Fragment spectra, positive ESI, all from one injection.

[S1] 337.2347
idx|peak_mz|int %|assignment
1|69.071|1|C5H9+
2|95.086|2|C7H11+
3|98.097|5|
4|109.102|2|C8H13+
5|116.108|1|
6|123.082|2|C8H11O+
7|127.038|6|C6H7O3+
8|129.054|1|C6H9O3+
9|147.118|1|
10|161.134|1|
11|194.779|1|
12|274.228|1|
13|337.234|100|C18H34NaO4+ precursor
Best ion formula, uncertain: C18H34NaO4+. This scan alone may not settle the call. Retention 4.8 min.
Possible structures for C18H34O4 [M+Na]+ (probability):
methyl 2-acetyloxypentadecanoate, CCCCCCCCCCCCCC(OC(C)=O)C(=O)OC: 0.07
CCOCC(=O)OCC(C)(C)OC(C)C1CCCC(C)(C)C1: 0.04
COC(C)C(=O)OCC(C)(C)OC(C)C1CCCC(C)(C)C1: 0.03
something else: 0.86

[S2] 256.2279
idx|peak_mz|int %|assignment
1|55.055|29|C4H7+
2|57.071|11|C4H9+
3|67.055|46|C5H7+
4|69.070|61|C5H9+
5|71.086|13|C5H11+
6|81.070|69|C6H9+
7|83.086|38|C6H11+
8|91.055|9|C7H7+
9|93.071|13|C7H9+
10|95.086|100|C7H11+
11|97.102|73|C7H13+
12|107.087|28|
13|109.101|47|C8H13+
14|111.118|11|C8H15+
15|119.087|9|
16|121.103|33|
17|123.118|27|
18|133.066|12|
19|133.102|16|C10H13+
20|137.134|22|
21|139.114|24|
22|147.118|13|
23|203.180|41|C15H23+ (2 H2O + NH3 lost)
24|221.193|23|
25|232.932|21|
26|240.100|9|
27|250.942|11|
28|256.230|13|C15H30NO2+ precursor
Likely formula C15H26O2 ([M+NH4]+, ion C15H30NO2+). Retention 4.8 min.

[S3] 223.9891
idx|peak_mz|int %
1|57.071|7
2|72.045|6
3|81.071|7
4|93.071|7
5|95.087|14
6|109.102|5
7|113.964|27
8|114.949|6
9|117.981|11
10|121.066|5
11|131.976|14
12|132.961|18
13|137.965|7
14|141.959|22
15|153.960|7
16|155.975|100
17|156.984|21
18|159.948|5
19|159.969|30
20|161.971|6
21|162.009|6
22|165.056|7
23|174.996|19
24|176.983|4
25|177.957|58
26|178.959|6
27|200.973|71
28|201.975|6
Likely inorganic or metal-containing ion. Retention 4.8 min.

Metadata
Species: Mus musculus
Instrument: Q-Exactive
Study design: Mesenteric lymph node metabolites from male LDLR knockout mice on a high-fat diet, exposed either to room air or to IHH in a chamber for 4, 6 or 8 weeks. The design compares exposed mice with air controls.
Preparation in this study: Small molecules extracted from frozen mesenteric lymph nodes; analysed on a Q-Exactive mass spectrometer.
Sample: medium: high-fat diet; material: mesenteric lymph node; time: 4 weeks; genotype: LDLR knockout; treatment: IHH exposure in chamber; latitude and longitude as deposited: 32.84 N, 117.26 W
Title: Mouse Mesenteric Lymph Node Metabolites
MassIVE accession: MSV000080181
